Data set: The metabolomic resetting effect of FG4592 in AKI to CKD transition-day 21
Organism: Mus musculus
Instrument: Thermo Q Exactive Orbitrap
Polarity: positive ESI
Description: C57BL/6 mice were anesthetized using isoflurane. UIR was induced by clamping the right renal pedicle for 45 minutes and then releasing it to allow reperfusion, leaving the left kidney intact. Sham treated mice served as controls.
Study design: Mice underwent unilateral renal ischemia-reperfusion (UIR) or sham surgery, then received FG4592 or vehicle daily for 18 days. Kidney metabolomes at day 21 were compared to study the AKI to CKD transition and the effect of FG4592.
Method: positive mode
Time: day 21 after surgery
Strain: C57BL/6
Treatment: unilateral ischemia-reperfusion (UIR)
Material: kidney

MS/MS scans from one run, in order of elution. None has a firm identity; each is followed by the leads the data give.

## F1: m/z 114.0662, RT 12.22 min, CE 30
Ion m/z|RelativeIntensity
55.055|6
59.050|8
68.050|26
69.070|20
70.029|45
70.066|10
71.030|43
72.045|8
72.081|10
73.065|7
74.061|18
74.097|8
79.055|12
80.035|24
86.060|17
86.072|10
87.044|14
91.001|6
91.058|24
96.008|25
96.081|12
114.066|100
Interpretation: Ion formula probably C4H8N3O+. The call may need more than this one scan. The spectrum may be mixed.

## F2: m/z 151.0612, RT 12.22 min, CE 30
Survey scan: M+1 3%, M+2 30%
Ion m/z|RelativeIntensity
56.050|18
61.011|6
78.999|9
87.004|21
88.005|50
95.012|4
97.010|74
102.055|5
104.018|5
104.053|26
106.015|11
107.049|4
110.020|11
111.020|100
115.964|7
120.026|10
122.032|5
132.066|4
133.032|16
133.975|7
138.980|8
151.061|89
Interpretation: Ion formula probably C6H7N4O+. The call may need more than this one scan. Much of the strong signal is not assigned to this ion.

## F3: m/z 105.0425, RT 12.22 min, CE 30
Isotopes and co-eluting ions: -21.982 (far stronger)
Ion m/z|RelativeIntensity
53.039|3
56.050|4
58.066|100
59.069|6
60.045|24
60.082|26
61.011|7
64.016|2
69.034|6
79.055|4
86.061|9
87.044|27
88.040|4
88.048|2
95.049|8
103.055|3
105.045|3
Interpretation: Fragments with one fitting formula: 60.045 C2H6NO+. No confident formula. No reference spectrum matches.

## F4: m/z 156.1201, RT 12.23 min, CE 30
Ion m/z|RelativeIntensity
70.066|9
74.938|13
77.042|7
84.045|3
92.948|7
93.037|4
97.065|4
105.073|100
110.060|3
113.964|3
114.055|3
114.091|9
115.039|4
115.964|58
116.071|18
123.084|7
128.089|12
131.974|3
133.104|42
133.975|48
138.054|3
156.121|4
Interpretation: No confident formula. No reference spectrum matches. The spectrum may be mixed.

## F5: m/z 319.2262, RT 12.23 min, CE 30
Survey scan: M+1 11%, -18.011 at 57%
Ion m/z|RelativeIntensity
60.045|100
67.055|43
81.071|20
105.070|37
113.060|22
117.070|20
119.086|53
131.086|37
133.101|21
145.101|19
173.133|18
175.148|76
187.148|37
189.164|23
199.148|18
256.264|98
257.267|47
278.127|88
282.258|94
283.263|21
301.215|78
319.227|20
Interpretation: Composition C20H31O3+; not identified further.
Fragment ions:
67.055 C5H7+
81.071 C6H9+
105.070 C8H9+
113.060 C6H9O2+
117.070 C9H9+
119.086 C9H11+
131.086 C10H11+ (loss of C10H20O3)
133.101 C10H13+ (loss of C10H18O3)
145.101 C11H13+ (loss of C9H18O3)
173.133 C13H17+ (loss of C7H14O3)
175.148 C13H19+ (loss of C7H12O3)
187.148 C14H19+ (loss of C6H12O3)
189.164 C14H21+ (loss of C6H10O3)
199.148 C15H19+ (loss of C5H12O3)
319.227 C20H31O3+ (precursor)

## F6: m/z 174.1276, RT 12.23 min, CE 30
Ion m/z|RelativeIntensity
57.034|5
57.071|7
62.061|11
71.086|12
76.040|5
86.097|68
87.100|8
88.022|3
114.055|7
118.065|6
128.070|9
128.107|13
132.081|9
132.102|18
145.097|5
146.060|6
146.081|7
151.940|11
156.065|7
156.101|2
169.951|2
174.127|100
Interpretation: Ion formula probably C12H16N+. The spectrum may be mixed.
Fragment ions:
57.071 C4H9+ (loss of C8H7N)
71.086 C5H11+ (loss of C7H5N)
86.097 C5H12N+ (loss of C7H4)
118.065 C8H8N+ (loss of C4H8)
132.081 C9H10N+ (loss of C3H6)
174.127 C12H16N+ (precursor)
Structure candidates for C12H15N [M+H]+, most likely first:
3-(2-methylpropyl)-1H-indole, CC(C)Cc1c[nH]c2ccccc12 13%
3-butyl-1H-indole, CCCCc1c[nH]c2ccccc12 6%
none of these 81%

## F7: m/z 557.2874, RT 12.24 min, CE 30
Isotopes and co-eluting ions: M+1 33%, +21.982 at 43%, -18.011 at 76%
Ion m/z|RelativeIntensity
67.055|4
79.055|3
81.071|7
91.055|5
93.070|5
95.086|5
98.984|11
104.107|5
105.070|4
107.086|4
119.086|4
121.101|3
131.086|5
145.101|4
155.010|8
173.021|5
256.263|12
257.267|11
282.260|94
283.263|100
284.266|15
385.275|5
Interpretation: Composition C28H46O9P+; not identified further. This scan alone may not settle the call.

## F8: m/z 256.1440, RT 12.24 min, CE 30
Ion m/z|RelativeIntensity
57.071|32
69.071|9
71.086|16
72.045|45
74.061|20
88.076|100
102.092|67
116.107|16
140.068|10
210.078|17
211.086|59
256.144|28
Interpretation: C15H18N3O+; most likely C15H17N3O as [M+H]+. No structure assigned. The spectrum may be mixed.
Fragment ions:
57.071 C4H9+ (loss of C11H9N3O)
69.071 C5H9+ (loss of C10H9N3O)
71.086 C5H11+ (loss of C10H7N3O)
72.045 C3H6NO+ (loss of C12H12N2)
74.061 C3H8NO+ (loss of C12H10N2)
88.076 C4H10NO+ (loss of C11H8N2)
102.092 C5H12NO+ (loss of C10H6N2)
210.078 C13H10N2O+•
211.086 C13H11N2O+ (loss of C2H7N)
256.144 C15H18N3O+ (precursor)
Structure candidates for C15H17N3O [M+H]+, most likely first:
CN(C)C(=O)Nc1ccc(Nc2ccccc2)cc1 (in silico) 16%
none of these 84%

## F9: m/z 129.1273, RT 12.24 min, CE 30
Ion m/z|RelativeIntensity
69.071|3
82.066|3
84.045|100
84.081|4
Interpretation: Ion formula probably C8H17O+. This ion alone may not settle the call. Much of the strong signal is not assigned to this ion. The spectrum may be mixed.

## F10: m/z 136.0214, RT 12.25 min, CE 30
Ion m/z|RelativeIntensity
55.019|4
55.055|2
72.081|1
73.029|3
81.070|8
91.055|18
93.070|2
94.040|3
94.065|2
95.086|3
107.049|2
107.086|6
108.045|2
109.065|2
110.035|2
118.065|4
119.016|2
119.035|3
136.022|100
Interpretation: Ion formula probably C7H6NS+. The call may need more than this one scan. The spectrum may be mixed.

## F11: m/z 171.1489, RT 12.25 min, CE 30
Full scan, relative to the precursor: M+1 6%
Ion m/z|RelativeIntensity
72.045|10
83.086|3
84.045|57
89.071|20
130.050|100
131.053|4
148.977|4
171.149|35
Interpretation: Ion formula probably C9H19N2O+.

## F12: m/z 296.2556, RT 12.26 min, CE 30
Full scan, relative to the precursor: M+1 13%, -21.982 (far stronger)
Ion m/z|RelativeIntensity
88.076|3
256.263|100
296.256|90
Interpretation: [M+Na]+ of C16H35NO2; probably Lauryldiethanolamine, CCCCCCCCCCCCN(CCO)CCO or a near isomer.
Fragment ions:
256.263 C16H34NO+ (loss of HNaO)
296.256 C16H35NNaO2+ (precursor)
Structure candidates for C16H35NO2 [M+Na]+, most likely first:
Lauryldiethanolamine, CCCCCCCCCCCCN(CCO)CCO 80%
none of these 20%

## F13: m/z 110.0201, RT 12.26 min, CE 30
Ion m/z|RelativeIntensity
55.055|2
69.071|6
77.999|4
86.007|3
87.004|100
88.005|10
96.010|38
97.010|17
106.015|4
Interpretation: Reads as magnesium adduct ion (MgC2H4N3O+). This scan alone may not settle the call.

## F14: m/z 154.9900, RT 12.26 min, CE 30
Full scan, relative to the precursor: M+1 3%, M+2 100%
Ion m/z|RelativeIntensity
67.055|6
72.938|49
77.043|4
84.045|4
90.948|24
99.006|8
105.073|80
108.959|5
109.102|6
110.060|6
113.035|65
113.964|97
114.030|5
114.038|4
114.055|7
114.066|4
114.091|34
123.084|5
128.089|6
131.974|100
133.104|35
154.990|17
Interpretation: No confident formula. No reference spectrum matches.

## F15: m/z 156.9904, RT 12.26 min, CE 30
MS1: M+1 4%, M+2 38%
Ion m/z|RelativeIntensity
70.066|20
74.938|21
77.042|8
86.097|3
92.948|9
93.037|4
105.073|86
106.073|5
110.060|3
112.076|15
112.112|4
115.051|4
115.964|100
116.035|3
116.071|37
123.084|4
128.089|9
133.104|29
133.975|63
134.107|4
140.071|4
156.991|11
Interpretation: No confident formula. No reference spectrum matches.

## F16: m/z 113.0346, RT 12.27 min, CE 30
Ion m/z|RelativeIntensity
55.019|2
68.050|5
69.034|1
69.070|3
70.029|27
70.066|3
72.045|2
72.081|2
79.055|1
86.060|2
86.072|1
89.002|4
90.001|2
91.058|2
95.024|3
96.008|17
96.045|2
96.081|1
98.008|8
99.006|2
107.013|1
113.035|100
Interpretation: [M+H]+ of C4H4N2O2; best candidate, uncertain: Uracil, O=c1cc[nH]c(=O)[nH]1.
Fragment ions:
55.019 C3H3O+ (loss of CH2N2O)
70.029 C3H4NO+ (loss of HNCO)
95.024 C4H3N2O+ (loss of H2O)
96.008 C4H2NO2+ (loss of NH3)
113.035 C4H5N2O2+ (precursor)
Structure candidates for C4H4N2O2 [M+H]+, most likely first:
Uracil, O=c1cc[nH]c(=O)[nH]1 56%
none of these 44%

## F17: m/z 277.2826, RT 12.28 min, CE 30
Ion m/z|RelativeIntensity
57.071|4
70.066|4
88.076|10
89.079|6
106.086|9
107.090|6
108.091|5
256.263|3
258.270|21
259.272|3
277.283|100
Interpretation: Fragments with one fitting formula: 70.066 C4H8N+, 57.071 C4H9+. No confident formula. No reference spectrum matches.

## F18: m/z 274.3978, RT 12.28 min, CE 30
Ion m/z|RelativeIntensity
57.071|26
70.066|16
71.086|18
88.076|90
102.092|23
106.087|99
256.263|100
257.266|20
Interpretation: Fragments with one fitting formula: 71.086 C5H11+, 70.066 C4H8N+, 57.071 C4H9+. No confident formula. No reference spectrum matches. The spectrum may be mixed.

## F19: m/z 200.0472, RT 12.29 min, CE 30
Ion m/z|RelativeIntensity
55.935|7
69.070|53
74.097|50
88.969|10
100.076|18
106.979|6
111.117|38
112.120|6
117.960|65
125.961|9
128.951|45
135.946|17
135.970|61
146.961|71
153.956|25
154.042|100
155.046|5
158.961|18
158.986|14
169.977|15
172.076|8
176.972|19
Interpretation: C9H11ClNO2+; most likely C9H10ClNO2 as [M+H]+. No structure assigned. Much of the strong signal is not assigned to this ion. The spectrum may be mixed.

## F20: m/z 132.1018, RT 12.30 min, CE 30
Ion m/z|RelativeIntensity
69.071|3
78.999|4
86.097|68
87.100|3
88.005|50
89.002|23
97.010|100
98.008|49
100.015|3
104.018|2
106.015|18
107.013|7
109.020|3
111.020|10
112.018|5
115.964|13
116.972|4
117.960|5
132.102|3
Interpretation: Composition C6H14NO2+; not identified further. Much of the strong signal is not assigned to this ion. The spectrum may be mixed.

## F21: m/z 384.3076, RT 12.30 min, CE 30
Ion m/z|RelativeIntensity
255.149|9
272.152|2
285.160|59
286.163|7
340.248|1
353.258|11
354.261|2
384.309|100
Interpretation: Composition C20H43NNaO4+; not identified further. This ion alone may not settle the call. The spectrum may be mixed.

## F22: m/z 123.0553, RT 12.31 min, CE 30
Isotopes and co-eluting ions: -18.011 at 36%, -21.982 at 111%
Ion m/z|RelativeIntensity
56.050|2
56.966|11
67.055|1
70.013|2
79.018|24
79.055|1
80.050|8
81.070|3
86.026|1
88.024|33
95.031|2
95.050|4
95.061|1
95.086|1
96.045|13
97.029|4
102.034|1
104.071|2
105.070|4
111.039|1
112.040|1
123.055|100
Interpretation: Composition C6H7N2O+; not identified further. This scan alone may not settle the call.
